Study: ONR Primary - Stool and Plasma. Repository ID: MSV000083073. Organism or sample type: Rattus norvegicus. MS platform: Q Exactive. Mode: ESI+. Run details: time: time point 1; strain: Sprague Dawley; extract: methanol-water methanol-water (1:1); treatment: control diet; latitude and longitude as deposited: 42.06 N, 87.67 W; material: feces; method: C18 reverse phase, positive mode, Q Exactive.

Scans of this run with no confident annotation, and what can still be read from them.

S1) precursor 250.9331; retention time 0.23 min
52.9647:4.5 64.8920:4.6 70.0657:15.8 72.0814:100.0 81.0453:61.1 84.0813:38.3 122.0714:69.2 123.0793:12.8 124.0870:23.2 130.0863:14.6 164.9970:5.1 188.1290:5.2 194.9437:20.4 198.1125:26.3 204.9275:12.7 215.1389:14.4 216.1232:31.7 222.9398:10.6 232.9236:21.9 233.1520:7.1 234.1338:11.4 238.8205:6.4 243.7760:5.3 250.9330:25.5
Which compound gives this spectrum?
Neutral losses: H2O to 232.9236, CO to 222.9398, CH2O2 to 204.9275. Formula: undetermined. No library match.

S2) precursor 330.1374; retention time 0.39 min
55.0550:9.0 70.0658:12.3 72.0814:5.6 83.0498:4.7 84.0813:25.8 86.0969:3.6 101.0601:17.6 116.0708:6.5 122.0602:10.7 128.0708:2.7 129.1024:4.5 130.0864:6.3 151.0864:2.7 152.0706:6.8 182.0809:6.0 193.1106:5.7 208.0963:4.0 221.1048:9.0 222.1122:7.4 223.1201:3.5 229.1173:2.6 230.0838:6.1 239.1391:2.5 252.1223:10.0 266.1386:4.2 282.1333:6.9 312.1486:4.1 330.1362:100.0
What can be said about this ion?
Low-mass fragments fit 152.0706 C8H10NO2+, 151.0864 C8H11N2O+, 130.0864 C6H12NO2+, 129.1024 C6H13N2O+, 128.0708 C6H10NO2+, 122.0602 C7H8NO+, 116.0708 C5H10NO2+, 101.0601 C5H9O2+, 86.0969 C5H12N+, 84.0813 C5H10N+, 83.0498 C5H7O+, 72.0814 C4H10N+, 70.0658 C4H8N+. Possible markers: 84.0813 (lysine or pipecolate immonium), 70.0658 (proline immonium). Formula: undetermined. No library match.

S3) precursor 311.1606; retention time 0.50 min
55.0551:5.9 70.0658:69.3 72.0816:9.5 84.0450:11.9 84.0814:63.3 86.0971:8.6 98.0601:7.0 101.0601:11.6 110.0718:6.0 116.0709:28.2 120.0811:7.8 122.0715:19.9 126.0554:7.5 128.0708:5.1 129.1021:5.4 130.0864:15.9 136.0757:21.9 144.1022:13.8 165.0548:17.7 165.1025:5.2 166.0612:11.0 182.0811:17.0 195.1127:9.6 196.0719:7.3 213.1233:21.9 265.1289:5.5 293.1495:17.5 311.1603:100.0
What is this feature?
C15H23N2O5+; most likely C15H22N2O5 as [M+H]+. No structure assigned. Estimated probability 0.76.
Candidates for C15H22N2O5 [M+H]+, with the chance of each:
  NCCCCC(NC(Cc1ccc(O)cc1)C(=O)O)C(=O)O 11%
  something else 89%
Peak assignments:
  55.0551 = C4H7+
  70.0658 = C4H8N+
  72.0816 = C4H10N+
  84.0450 = C4H6NO+
  84.0814 = C5H10N+
  86.0971 = C5H12N+
  98.0601 = C5H8NO+
  101.0601 = C5H9O2+
  116.0709 = C5H10NO2+
  120.0811 = C8H10N+
  126.0554 = C6H8NO2+
  128.0708 = C6H10NO2+
  129.1021 = C6H13N2O+
  130.0864 = C6H12NO2+
  136.0757 = C8H10NO+
  144.1022 = C7H14NO2+
  165.0548 = C9H9O3+
  165.1025 = C9H13N2O+
  182.0811 = C9H12NO3+
  195.1127 = C10H15N2O2+
  213.1233 = C10H17N2O3+
  293.1495 = C15H21N2O4+
  311.1603 = C15H23N2O5+ (precursor)

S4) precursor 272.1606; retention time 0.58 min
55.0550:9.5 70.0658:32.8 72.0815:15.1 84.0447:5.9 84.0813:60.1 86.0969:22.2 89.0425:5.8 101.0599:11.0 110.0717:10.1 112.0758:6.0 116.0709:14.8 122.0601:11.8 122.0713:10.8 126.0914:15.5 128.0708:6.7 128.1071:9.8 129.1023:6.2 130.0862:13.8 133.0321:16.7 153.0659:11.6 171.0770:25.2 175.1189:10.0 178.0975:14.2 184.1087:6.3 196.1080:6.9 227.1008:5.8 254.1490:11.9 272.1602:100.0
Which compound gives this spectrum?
Tentative composition C12H22N3O4+. Estimated probability 0.50.
Peak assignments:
  55.0550 = C4H7+
  70.0658 = C4H8N+
  72.0815 = C4H10N+
  84.0447 = C4H6NO+
  84.0813 = C5H10N+
  86.0969 = C5H12N+
  101.0599 = C5H9O2+
  110.0717 = C5H8N3+
  112.0758 = C6H10NO+
  116.0709 = C5H10NO2+
  122.0601 = C7H8NO+
  122.0713 = C6H8N3+
  126.0914 = C7H12NO+
  128.0708 = C6H10NO2+
  128.1071 = C7H14NO+
  129.1023 = C6H13N2O+
  130.0862 = C6H12NO2+
  153.0659 = C7H9N2O2+
  171.0770 = C7H11N2O3+
  178.0975 = C9H12N3O+
  184.1087 = C8H14N3O2+
  196.1080 = C9H14N3O2+
  272.1602 = C12H22N3O4+ (precursor)

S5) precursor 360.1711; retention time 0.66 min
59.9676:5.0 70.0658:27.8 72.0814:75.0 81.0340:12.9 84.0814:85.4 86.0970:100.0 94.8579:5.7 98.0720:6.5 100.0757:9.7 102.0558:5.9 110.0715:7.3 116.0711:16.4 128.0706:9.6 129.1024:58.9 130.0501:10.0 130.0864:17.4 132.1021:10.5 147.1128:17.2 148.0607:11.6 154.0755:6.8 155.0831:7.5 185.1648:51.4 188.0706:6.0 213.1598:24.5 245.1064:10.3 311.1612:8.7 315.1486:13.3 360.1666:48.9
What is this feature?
Low-mass fragments fit 148.0607 C5H10NO4+, 147.1128 C6H15N2O2+, 132.1021 C6H14NO2+, 130.0864 C6H12NO2+, 130.0501 C5H8NO3+, 129.1024 C6H13N2O+, 128.0706 C6H10NO2+, 116.0711 C5H10NO2+, 110.0715 C5H8N3+, 100.0757 C5H10NO+, 86.0970 C5H12N+, 84.0814 C5H10N+, 81.0340 C5H5O+, 72.0814 C4H10N+. Possible markers: 86.0970 (leucine or isoleucine immonium), 84.0814 (lysine or pipecolate immonium). Formula: undetermined. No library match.

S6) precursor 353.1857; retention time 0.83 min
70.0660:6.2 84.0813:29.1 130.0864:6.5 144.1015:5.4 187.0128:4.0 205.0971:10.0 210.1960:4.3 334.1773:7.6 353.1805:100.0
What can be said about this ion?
Formula candidates: C21H25N2O3+ (49% of fragment height). If C21H25N2O3+: fragment formulas: 205.0971 C11H13N2O2+, 144.1015 C7H14NO2+, 130.0864 C6H12NO2+, 84.0813 C5H10N+, 70.0660 C4H8N+. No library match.

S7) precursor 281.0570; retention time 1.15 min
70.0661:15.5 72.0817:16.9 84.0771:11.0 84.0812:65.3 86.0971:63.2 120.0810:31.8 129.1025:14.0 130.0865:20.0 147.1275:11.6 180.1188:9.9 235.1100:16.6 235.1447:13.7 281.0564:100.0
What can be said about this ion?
Tentative composition C10H14N2NaO4S+. Another ion of the same compound would help confirm this. Estimated probability 0.68.
Peak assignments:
  70.0661 = C4H8N+
  72.0817 = C4H10N+
  84.0812 = C5H10N+
  86.0971 = C5H12N+
  120.0810 = C8H10N+
  129.1025 = C6H13N2O+
  130.0865 = C6H12NO2+
  281.0564 = C10H14N2NaO4S+ (precursor)

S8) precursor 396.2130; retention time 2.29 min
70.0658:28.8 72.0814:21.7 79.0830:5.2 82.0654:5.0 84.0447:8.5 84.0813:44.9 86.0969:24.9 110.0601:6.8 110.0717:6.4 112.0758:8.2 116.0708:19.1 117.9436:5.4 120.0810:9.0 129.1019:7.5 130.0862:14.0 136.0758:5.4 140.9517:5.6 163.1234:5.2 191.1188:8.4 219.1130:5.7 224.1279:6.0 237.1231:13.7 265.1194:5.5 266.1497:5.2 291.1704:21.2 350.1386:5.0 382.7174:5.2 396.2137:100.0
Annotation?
C19H30N3O6+; most likely C19H29N3O6 as [M+H]+. No structure assigned. Estimated probability 0.73.
Peak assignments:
  70.0658 = C4H8N+
  72.0814 = C4H10N+
  82.0654 = C5H8N+
  84.0447 = C4H6NO+
  84.0813 = C5H10N+
  86.0969 = C5H12N+
  110.0601 = C6H8NO+
  110.0717 = C5H8N3+
  112.0758 = C6H10NO+
  116.0708 = C5H10NO2+
  120.0810 = C8H10N+
  129.1019 = C6H13N2O+
  130.0862 = C6H12NO2+
  136.0758 = C8H10NO+
  163.1234 = C10H15N2+
  191.1188 = C11H15N2O+
  219.1130 = C12H15N2O2+
  224.1279 = C12H18NO3+
  237.1231 = C12H17N2O3+
  265.1194 = C13H17N2O4+
  266.1497 = C13H20N3O3+
  291.1704 = C16H23N2O3+
  396.2137 = C19H30N3O6+ (precursor)

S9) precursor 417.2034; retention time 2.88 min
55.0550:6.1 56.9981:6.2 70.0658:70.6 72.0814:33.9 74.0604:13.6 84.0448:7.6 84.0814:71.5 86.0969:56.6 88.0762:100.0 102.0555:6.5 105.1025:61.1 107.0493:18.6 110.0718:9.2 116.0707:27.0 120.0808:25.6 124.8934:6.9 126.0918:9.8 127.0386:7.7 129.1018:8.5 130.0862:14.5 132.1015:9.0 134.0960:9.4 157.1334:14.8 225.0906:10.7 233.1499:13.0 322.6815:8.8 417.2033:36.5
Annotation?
Low-mass fragments fit 157.1334 C8H17N2O+, 130.0862 C6H12NO2+, 126.0918 C7H12NO+, 120.0808 C8H10N+, 116.0707 C5H10NO2+, 110.0718 C5H8N3+, 107.0493 C7H7O+, 105.1025 C4H13N2O+, 102.0555 C4H8NO2+, 88.0762 C4H10NO+, 86.0969 C5H12N+, 84.0814 C5H10N+, 84.0448 C4H6NO+, 74.0604 C3H8NO+, 72.0814 C4H10N+, 70.0658 C4H8N+. Possible markers: 120.0808 (phenylalanine immonium), 86.0969 (leucine or isoleucine immonium), 84.0814 (lysine or pipecolate immonium). Formula: undetermined. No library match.

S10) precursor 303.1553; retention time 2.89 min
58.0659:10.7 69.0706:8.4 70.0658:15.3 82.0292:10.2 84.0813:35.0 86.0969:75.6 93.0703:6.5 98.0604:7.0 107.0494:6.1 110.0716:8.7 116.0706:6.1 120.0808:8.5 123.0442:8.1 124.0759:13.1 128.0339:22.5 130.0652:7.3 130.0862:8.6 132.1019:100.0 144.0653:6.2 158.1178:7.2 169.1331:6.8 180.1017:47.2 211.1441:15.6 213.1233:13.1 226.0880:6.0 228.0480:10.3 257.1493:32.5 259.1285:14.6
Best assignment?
C13H23N2O6+; most likely C13H22N2O6 as [M+H]+. No structure assigned. Likely class: Carboxylic acids and derivatives. Estimated probability 0.72.
Peak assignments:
  58.0659 = C3H8N+
  69.0706 = C5H9+
  70.0658 = C4H8N+
  82.0292 = C4H4NO+
  84.0813 = C5H10N+
  86.0969 = C5H12N+
  93.0703 = C7H9+
  98.0604 = C5H8NO+
  107.0494 = C7H7O+
  116.0706 = C5H10NO2+
  120.0808 = C8H10N+
  123.0442 = C7H7O2+
  124.0759 = C7H10NO+
  128.0339 = C5H6NO3+
  130.0652 = C9H8N+
  130.0862 = C6H12NO2+
  132.1019 = C6H14NO2+
  144.0653 = C6H10NO3+
  158.1178 = C8H16NO2+
  169.1331 = C9H17N2O+
  180.1017 = C10H14NO2+
  211.1441 = C11H19N2O2+
  213.1233 = C10H17N2O3+
  257.1493 = C12H21N2O4+
  259.1285 = C11H19N2O5+

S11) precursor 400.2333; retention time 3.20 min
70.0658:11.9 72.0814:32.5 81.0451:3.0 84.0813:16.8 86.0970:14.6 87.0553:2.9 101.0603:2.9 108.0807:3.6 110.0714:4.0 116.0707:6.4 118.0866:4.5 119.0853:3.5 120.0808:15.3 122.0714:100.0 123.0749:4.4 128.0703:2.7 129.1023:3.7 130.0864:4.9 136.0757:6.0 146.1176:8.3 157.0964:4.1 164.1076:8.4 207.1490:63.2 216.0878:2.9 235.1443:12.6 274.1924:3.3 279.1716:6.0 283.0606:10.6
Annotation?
Low-mass fragments fit 164.1076 C10H14NO+, 146.1176 C7H16NO2+, 136.0757 C8H10NO+, 122.0714 C6H8N3+, 120.0808 C8H10N+, 116.0707 C5H10NO2+, 86.0970 C5H12N+, 84.0813 C5H10N+, 72.0814 C4H10N+, 70.0658 C4H8N+. Possible markers: 120.0808 (phenylalanine immonium), 84.0813 (lysine or pipecolate immonium). Formula candidates: C21H30N5O3+ (95% of fragment height). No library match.

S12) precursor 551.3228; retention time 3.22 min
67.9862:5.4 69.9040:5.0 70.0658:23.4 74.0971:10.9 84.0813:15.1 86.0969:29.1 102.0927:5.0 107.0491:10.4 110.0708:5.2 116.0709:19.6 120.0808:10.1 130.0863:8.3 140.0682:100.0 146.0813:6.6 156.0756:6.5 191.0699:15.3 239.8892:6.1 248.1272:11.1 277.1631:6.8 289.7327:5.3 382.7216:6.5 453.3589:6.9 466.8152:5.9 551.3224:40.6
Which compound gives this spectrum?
Low-mass fragments fit 146.0813 C6H12NO3+, 130.0863 C6H12NO2+, 120.0808 C8H10N+, 116.0709 C5H10NO2+, 107.0491 C7H7O+, 86.0969 C5H12N+, 84.0813 C5H10N+, 74.0971 C4H12N+. Possible markers: 86.0969 (leucine or isoleucine immonium), 84.0813 (lysine or pipecolate immonium). Formula: undetermined. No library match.

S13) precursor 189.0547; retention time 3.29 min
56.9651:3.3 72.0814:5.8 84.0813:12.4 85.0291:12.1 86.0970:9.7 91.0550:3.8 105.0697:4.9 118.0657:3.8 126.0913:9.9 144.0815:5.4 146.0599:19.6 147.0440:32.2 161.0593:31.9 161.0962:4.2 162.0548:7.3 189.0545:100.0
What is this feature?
Neutral losses: CO to 161.0593, C2H2O to 147.0440. Low-mass fragments fit 126.0913 C7H12NO+, 85.0291 C4H5O2+, 84.0813 C5H10N+, 72.0814 C4H10N+. Possible markers: 84.0813 (lysine or pipecolate immonium). Formula: undetermined. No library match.

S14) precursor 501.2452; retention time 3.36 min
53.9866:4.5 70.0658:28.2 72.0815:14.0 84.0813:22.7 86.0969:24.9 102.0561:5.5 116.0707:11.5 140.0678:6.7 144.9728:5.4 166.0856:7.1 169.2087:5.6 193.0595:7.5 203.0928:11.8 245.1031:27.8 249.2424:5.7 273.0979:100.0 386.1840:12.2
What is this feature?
Tentative composition C24H33N6O6+. The call may need more than this one scan. Estimated probability 0.73.
Candidates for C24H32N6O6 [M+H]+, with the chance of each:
  CC(O)C(NC(=O)C(N)Cc1cnc[nH]1)C(=O)N1CCCC1C(=O)NC(Cc1ccccc1)C(=O)O (in silico) 13%
  something else 87%
Peak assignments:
  70.0658 = C4H8N+
  72.0815 = C4H10N+
  84.0813 = C5H10N+
  86.0969 = C5H12N+
  116.0707 = C5H10NO2+
  203.0928 = C10H11N4O+
  273.0979 = C13H13N4O3+

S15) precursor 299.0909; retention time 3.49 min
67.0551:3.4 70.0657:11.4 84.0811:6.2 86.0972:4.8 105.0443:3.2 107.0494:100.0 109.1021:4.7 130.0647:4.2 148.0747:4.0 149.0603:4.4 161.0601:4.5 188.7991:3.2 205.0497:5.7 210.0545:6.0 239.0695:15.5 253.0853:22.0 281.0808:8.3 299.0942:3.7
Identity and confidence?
Neutral losses: CH2O2 to 253.0853, C2H4O2 to 239.0695. Low-mass fragments fit 107.0494 C7H7O+, 84.0811 C5H10N+, 70.0657 C4H8N+. Formula: undetermined. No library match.

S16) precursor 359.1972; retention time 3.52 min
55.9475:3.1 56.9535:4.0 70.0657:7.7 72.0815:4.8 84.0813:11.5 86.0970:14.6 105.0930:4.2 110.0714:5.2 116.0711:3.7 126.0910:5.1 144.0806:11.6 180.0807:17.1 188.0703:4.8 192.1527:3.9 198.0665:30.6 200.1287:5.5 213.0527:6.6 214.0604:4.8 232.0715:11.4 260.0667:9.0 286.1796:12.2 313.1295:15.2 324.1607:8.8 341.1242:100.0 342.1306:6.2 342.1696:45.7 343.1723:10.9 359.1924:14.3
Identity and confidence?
Low-mass fragments fit 144.0806 C10H10N+, 110.0714 C5H8N3+, 86.0970 C5H12N+, 84.0813 C5H10N+, 70.0657 C4H8N+. Formula: undetermined. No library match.

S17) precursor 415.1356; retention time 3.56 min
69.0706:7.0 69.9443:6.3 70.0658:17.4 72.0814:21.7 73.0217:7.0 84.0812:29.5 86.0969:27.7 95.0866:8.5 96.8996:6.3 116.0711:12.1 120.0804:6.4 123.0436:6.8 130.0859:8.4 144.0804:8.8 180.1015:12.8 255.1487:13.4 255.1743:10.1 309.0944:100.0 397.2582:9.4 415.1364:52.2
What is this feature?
Low-mass fragments fit 120.0804 C8H10N+, 116.0711 C5H10NO2+, 86.0969 C5H12N+, 84.0812 C5H10N+, 72.0814 C4H10N+, 70.0658 C4H8N+. Possible markers: 86.0969 (leucine or isoleucine immonium), 84.0812 (lysine or pipecolate immonium), 70.0658 (proline immonium). Formula: undetermined. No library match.

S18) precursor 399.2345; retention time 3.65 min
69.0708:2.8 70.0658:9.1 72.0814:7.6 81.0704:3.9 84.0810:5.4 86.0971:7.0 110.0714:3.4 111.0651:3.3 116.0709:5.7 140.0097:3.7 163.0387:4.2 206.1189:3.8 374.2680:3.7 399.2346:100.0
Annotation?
Tentative composition C17H31N6O5+. The call may need more than this one scan. Estimated probability 0.61.
Peak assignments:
  69.0708 = C5H9+
  70.0658 = C4H8N+
  72.0814 = C4H10N+
  81.0704 = C6H9+
  84.0810 = C5H10N+
  86.0971 = C5H12N+
  110.0714 = C5H8N3+
  116.0709 = C5H10NO2+
  140.0097 = C4H2N3O3+
  163.0387 = C9H7O3+
  206.1189 = C12H16NO2+
  399.2346 = C17H31N6O5+ (precursor)

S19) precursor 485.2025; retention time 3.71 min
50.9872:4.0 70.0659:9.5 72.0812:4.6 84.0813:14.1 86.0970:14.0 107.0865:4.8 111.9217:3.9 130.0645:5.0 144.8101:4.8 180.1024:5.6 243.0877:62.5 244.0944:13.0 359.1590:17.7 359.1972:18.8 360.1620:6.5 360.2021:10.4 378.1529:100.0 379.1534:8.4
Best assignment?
Low-mass fragments fit 86.0970 C5H12N+, 84.0813 C5H10N+. Formula: undetermined. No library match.
